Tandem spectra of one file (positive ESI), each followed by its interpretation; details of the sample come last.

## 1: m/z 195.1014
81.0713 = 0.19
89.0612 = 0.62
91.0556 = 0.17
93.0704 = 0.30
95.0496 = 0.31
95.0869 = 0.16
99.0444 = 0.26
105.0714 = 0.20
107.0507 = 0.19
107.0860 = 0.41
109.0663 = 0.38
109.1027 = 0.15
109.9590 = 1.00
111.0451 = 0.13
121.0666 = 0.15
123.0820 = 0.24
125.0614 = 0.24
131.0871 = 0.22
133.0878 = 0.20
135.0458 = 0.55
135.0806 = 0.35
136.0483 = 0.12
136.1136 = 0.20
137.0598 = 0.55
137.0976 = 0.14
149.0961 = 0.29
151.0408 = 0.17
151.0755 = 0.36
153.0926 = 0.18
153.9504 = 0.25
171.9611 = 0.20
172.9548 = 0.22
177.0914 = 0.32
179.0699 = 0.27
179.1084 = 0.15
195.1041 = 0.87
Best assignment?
Neutral losses: H2O to 177.0914, CH2O2 to 149.0961, C2H4O2 to 135.0806. Low-mass fragments fit 149.0961 C10H13O+, 135.0806 C9H11O+, 107.0860 C8H11+, 99.0444 C5H7O2+, 95.0496 C6H7O+, 93.0704 C7H9+. Eluted at 1.2 min.

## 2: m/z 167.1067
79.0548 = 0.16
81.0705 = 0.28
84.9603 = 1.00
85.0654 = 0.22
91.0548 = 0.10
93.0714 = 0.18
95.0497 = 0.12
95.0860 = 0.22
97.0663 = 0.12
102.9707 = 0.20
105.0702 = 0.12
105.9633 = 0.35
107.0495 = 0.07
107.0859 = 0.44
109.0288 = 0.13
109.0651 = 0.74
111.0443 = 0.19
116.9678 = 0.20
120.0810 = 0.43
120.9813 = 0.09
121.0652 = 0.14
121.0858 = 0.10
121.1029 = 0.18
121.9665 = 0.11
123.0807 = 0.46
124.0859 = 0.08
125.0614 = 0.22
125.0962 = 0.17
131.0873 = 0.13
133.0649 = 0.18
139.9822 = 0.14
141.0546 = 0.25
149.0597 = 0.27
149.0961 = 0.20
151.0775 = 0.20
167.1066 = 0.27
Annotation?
Neutral losses: H2O to 149.0961, C2H2O to 125.0962, C4H8 to 111.0443, C2H4O2 to 107.0859. Low-mass fragments fit 149.0961 C10H13O+, 125.0962 C8H13O+, 123.0807 C8H11O+, 121.0652 C8H9O+, 120.0810 C8H10N+, 111.0443 C6H7O2+, 109.0651 C7H9O+, 109.0288 C6H5O2+, 107.0859 C8H11+, 107.0495 C7H7O+, 105.0702 C8H9+, 95.0860 C7H11+, 95.0497 C6H7O+, 91.0548 C7H7+, 85.0654 C5H9O+, 81.0705 C6H9+, 79.0548 C6H7+. Eluted at 1.2 min.

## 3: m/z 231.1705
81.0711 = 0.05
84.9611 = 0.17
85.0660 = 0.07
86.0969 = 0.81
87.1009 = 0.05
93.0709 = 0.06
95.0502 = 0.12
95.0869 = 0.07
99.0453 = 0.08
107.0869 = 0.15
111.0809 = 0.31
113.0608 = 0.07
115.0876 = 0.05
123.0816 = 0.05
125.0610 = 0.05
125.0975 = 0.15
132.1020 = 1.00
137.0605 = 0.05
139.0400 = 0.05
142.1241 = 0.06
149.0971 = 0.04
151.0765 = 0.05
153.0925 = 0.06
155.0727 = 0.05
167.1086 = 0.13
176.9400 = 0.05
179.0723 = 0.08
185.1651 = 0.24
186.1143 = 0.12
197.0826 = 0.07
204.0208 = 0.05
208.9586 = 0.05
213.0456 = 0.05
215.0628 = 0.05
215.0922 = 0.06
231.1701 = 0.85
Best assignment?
Ion C11H23N2O3+, likely [M+H]+ of C11H22N2O3; structure open. Class: Carboxylic acids and derivatives. Eluted at 1.2 min.
Ranked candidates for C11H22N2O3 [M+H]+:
  2-(5-aminopentanoylamino)-4-methylpentanoic acid, CC(C)CC(NC(=O)CCCCN)C(=O)O (21%)
  Valylleucine, CC(C)CC(NC(=O)C(N)C(C)C)C(=O)O (6%)
  none of these (73%)
Peak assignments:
  231.1701 = C11H23N2O3+ precursor
  185.1651 = C10H21N2O+
  149.0971 = C10H13O+
  132.1020 = C6H14NO2+
  115.0876 = C5H11N2O+
  113.0608 = C6H9O2+
  111.0809 = C7H11O+
  95.0502 = C6H7O+
  93.0709 = C7H9+
  86.0969 = C5H12N+

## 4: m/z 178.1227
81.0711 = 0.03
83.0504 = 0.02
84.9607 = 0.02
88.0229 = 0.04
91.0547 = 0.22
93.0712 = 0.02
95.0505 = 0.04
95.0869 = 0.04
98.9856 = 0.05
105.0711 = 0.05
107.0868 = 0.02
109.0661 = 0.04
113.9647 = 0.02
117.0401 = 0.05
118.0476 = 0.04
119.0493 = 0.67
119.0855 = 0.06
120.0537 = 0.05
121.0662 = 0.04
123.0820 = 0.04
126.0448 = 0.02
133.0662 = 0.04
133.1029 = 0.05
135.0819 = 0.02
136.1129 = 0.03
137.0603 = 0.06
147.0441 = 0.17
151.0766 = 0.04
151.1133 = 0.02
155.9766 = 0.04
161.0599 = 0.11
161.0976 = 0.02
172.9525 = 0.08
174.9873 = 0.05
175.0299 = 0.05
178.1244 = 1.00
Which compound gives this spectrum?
Neutral losses: C3H9N to 119.0493. Low-mass fragments fit 119.0855 C9H11+, 91.0547 C7H7+. Eluted at 1.2 min.

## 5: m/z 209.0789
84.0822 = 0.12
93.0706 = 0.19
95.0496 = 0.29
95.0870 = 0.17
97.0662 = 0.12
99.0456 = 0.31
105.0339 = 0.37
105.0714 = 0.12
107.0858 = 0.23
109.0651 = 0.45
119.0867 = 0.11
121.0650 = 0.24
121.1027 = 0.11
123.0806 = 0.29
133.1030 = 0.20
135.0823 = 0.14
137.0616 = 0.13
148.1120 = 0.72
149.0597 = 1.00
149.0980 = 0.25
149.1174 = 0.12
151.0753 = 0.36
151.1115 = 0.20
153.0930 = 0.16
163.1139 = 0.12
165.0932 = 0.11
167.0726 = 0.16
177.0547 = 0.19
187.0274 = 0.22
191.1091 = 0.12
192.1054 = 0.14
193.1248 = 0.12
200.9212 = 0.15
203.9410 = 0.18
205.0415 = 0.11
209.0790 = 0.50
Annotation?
Low-mass fragments fit 123.0806 C8H11O+, 109.0651 C7H9O+, 107.0858 C8H11+, 95.0496 C6H7O+, 93.0706 C7H9+. Eluted at 1.2 min.

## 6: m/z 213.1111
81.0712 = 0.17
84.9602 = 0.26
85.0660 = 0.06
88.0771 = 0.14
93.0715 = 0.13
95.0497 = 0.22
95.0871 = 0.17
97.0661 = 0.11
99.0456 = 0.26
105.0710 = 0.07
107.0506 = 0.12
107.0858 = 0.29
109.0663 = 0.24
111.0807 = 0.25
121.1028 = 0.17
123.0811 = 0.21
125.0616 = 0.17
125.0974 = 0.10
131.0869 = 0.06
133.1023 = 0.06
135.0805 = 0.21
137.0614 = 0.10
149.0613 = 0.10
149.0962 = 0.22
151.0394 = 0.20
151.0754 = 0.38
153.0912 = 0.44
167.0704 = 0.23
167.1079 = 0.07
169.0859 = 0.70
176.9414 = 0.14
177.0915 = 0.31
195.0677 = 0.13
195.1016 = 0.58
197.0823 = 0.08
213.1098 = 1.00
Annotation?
Neutral losses: H2O to 195.1016, C2H6O to 167.0704, C2H4O2 to 153.0912, CH2O2 + H2O to 149.0962. Low-mass fragments fit 149.0962 C10H13O+, 135.0805 C9H11O+, 123.0811 C8H11O+, 111.0807 C7H11O+, 107.0858 C8H11+, 95.0497 C6H7O+. Eluted at 1.3 min.

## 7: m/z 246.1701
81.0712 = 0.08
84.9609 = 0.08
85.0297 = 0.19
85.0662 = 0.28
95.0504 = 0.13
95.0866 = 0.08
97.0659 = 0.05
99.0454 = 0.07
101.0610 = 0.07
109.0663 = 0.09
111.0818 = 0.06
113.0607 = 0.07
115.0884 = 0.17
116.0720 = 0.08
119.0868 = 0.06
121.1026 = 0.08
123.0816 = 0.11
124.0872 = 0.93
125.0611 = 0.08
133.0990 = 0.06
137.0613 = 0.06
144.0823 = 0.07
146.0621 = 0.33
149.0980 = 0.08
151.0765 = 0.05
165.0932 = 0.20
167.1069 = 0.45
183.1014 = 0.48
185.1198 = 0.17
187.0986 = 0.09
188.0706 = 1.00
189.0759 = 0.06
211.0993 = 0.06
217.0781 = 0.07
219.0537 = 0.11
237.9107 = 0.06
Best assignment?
Tentative composition C12H24NO4+. Eluted at 1.3 min.

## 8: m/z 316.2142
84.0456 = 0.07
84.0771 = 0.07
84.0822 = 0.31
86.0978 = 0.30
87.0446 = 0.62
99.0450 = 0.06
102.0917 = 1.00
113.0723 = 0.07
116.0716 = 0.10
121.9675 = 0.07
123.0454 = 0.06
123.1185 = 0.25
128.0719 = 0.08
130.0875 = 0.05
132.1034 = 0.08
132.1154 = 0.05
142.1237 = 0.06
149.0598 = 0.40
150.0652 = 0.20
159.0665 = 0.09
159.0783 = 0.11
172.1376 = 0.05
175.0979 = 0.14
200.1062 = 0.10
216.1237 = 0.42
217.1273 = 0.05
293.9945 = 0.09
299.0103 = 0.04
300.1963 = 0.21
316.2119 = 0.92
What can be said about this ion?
Tentative composition C16H30NO5+. Eluted at 1.2 min.
Peak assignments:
  316.2119 = C16H30NO5+ precursor
  216.1237 = C10H18NO4+
  149.0598 = C9H9O2+
  142.1237 = C8H16NO+
  116.0716 = C5H10NO2+
  102.0917 = C5H12NO+
  99.0450 = C5H7O2+
  87.0446 = C4H7O2+

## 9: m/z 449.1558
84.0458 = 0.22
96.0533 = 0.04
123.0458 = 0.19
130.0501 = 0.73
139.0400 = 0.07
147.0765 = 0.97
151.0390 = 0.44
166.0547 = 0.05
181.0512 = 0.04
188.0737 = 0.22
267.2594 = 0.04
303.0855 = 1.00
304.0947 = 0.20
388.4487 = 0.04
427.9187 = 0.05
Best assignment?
Ion C21H25N2O9+, likely [M+H]+ of C21H24N2O9; structure open. Eluted at 1.2 min.
Ranked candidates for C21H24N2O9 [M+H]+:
  NC(=O)CCC(NCc1c(O)cc(O)c2c1OC(c1ccc(O)c(O)c1)C(O)C2)C(=O)O (in silico) (15%)
  none of these (85%)
Peak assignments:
  304.0947 = C16H16O6+•
  303.0855 = C16H15O6+
  151.0390 = C8H7O3+
  147.0765 = C5H11N2O3+
  139.0400 = C7H7O3+
  130.0501 = C5H8NO3+

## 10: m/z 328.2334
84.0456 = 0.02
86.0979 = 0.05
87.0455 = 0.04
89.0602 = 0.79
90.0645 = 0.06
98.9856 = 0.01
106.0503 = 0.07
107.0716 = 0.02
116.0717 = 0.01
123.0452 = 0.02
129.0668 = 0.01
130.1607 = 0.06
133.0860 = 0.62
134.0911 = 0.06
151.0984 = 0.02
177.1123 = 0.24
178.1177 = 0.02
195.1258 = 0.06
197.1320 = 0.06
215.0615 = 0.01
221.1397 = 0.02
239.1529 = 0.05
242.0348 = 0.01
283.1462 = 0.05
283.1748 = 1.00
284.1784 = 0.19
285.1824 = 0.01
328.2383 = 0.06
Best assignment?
[M+NH4]+ of C14H30O7; best candidate, uncertain: CCOCCOCCOCCOCCOCCOCCO. Class: Organooxygen compounds. Eluted at 1.2 min.
Ranked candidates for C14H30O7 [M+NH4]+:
  CCOCCOCCOCCOCCOCCOCCO (61%)
  none of these (39%)
Peak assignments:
  283.1748 = C12H27O7+
  177.1123 = C8H17O4+
  133.0860 = C6H13O3+
  89.0602 = C4H9O2+

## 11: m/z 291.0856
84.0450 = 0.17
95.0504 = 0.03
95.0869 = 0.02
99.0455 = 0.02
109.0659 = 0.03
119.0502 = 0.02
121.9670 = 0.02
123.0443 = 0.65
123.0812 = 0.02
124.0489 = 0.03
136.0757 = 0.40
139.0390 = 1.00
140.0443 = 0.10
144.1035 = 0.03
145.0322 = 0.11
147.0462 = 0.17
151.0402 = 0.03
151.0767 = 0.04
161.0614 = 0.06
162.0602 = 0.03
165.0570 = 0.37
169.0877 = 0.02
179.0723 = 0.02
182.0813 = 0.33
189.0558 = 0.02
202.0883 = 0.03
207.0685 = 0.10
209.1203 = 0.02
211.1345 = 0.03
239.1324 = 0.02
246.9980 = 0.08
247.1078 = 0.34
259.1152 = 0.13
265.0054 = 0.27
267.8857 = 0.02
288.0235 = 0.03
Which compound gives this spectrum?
Tentative composition C15H15O6+. This scan alone may not settle the call. Some main peaks are unassigned, so the spectrum may be mixed. Eluted at 1.3 min.

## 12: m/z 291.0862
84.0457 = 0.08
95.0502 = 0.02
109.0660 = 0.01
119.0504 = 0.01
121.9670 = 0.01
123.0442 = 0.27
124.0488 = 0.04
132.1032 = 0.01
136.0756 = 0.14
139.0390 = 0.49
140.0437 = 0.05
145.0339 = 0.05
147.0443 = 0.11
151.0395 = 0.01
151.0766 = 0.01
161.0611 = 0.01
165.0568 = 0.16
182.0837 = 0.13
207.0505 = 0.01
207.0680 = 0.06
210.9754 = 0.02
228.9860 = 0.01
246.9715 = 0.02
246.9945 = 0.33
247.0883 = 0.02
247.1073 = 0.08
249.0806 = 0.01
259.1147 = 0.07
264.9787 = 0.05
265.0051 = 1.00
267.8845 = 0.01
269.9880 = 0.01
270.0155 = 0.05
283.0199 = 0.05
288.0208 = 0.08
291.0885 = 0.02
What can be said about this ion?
[M+H]+ of C15H14O6, probably epicatechin, Oc1cc(O)c2c(c1)OC(c1ccc(O)c(O)c1)C(O)C2. Some main peaks are unassigned, so the spectrum may be mixed. Eluted at 1.2 min.

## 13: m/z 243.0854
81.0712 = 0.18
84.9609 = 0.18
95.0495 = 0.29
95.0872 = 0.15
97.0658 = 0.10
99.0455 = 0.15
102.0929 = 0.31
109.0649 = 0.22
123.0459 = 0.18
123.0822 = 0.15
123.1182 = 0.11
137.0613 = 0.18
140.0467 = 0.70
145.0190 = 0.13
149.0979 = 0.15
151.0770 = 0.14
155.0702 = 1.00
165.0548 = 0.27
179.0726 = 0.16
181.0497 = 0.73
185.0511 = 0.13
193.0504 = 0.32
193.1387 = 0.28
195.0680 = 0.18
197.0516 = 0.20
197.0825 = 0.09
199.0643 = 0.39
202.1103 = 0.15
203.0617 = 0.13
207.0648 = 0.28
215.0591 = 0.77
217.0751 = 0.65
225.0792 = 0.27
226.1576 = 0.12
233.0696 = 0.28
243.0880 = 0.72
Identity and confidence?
Neutral losses: 2 H2O to 207.0648. Low-mass fragments fit 155.0702 C8H11O3+, 109.0649 C7H9O+, 95.0495 C6H7O+. Eluted at 1.2 min.

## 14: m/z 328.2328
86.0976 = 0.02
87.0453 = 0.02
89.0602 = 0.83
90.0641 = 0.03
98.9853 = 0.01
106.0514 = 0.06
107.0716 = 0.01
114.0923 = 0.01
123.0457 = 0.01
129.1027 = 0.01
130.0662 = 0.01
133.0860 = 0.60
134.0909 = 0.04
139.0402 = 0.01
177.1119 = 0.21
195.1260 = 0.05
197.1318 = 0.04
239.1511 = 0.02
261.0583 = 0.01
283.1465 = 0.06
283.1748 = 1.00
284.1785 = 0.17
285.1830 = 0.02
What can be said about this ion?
[M+NH4]+ of C14H30O7; best candidate, uncertain: CCOCCOCCOCCOCCOCCOCCO. Class: Organooxygen compounds. Eluted at 1.2 min.
Ranked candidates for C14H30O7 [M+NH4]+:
  CCOCCOCCOCCOCCOCCOCCO (62%)
  none of these (38%)
Peak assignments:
  283.1748 = C12H27O7+
  177.1119 = C8H17O4+
  133.0860 = C6H13O3+
  89.0602 = C4H9O2+

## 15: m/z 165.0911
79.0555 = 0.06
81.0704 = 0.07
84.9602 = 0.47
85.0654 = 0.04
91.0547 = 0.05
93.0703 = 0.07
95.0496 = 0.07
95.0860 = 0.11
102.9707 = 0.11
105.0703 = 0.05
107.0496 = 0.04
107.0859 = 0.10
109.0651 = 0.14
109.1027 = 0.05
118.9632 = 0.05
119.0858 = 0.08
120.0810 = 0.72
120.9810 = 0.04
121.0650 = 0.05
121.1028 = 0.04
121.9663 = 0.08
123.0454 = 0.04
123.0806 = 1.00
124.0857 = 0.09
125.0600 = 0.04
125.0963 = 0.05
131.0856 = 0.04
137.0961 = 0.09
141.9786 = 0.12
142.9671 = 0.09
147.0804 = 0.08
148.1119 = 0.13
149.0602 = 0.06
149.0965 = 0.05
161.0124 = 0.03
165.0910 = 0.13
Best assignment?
Neutral losses: C2H2O to 123.0806. Low-mass fragments fit 149.0965 C10H13O+, 137.0961 C9H13O+, 123.0806 C8H11O+, 121.0650 C8H9O+, 120.0810 C8H10N+, 119.0858 C9H11+, 109.0651 C7H9O+, 107.0859 C8H11+, 95.0860 C7H11+, 95.0496 C6H7O+, 93.0703 C7H9+, 91.0547 C7H7+, 81.0704 C6H9+. Eluted at 1.2 min.

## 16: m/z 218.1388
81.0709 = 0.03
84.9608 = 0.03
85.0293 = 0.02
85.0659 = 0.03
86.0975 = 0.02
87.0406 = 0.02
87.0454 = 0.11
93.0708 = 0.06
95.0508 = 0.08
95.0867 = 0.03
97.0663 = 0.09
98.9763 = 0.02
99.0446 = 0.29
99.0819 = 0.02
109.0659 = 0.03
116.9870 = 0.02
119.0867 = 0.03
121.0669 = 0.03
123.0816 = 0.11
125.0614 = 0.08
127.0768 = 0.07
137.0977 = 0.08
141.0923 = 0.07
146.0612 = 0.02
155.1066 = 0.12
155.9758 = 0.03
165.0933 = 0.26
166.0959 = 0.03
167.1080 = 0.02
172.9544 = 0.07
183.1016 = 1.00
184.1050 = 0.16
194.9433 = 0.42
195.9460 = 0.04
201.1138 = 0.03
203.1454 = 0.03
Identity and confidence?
Ion C10H20NO4+, likely [M+NH4]+ of C10H16O4; structure open. This scan alone may not settle the call. Eluted at 1.2 min.
Peak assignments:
  183.1016 = C10H15O3+
  155.1066 = C9H15O2+
  99.0446 = C5H7O2+
  93.0708 = C7H9+

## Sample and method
Listed for the study as a whole: Homo sapiens, environmental samples
Mass spectrometer: Orbitrap (Q-Exactive)
Study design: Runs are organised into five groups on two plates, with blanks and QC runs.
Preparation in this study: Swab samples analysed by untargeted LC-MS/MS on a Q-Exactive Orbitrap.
Material: swab
